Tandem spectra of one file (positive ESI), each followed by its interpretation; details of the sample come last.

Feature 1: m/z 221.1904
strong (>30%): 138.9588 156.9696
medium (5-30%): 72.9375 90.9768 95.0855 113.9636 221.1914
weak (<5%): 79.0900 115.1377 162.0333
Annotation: Likely inorganic or metal-containing ion. (p = 0.80). Eluted at 6.8 min.

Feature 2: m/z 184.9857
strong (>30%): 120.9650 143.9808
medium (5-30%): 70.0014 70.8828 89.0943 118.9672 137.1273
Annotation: Likely inorganic or metal-containing ion. (p = 0.80). Eluted at 9.0 min.

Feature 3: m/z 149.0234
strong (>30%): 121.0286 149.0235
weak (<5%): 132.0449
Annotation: Ion formula C8H5O3+; adduct and structure open. This scan alone may not settle the call. (p = 0.98). Eluted at 9.1 min.
Assigned peaks: 149.0235 = precursor; 121.0286 = C7H5O2+ (CO lost)

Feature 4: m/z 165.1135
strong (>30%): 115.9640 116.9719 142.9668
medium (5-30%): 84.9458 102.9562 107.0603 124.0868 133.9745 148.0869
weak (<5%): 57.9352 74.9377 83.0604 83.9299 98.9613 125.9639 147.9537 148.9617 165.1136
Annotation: Ion formula probably C8H13N4+. This scan alone may not settle the call. Much of the strong signal is not assigned to this ion. Eluted at 11.9 min.

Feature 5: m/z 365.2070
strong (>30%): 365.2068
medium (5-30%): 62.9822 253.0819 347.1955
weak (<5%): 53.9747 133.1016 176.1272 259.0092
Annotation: Precursor loses H2O to 347.1955. Low-mass fragments fit 133.1016 C10H13+. Eluted at 6.6 min.

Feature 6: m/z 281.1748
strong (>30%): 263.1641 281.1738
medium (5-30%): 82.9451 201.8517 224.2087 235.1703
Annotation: Likely formula C16H24O4 ([M+H]+, ion C16H25O4+). (p = 0.75). Eluted at 4.9 min.
Assigned peaks: 281.1738 = precursor; 263.1641 = C16H23O3+ (H2O lost)

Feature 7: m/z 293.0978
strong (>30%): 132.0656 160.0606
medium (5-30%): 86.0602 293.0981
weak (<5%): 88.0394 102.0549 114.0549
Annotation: [M+H]+ of C10H16N2O8, probably EDTA, O=C(O)CN(CCN(CC(=O)O)CC(=O)O)CC(=O)O. (p = 0.72). Eluted at 2.2 min.
Chance of each structure for C10H16N2O8 [M+H]+: EDTA, O=C(O)CN(CCN(CC(=O)O)CC(=O)O)CC(=O)O (72%); something else (28%)
Assigned peaks: 293.0981 = precursor; 160.0606 = C6H10NO4+ (C4H7NO4 lost); 132.0656 = C5H10NO3+ (C5H7NO5 lost); 86.0602 = C4H8NO+

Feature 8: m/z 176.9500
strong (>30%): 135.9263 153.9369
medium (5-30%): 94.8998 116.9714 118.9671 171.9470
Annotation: Likely inorganic or metal-containing ion. (p = 0.80). Eluted at 11.9 min.

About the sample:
Species: Mus musculus
Mass spectrometer: Q Exactive
Preparation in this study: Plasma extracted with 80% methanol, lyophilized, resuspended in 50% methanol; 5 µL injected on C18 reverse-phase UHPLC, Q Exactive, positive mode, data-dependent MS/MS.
Latitude and longitude as deposited: 40.10 N, 107.25 W
Setting: normal light:dark cycle
Social defeat: yes
Time: day 64
Treatment: vehicle (borate-buffered saline)
Material: blood plasma
Method: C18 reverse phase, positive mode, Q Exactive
Strain: C57BL/6N
Project: ONR Primary - plasma
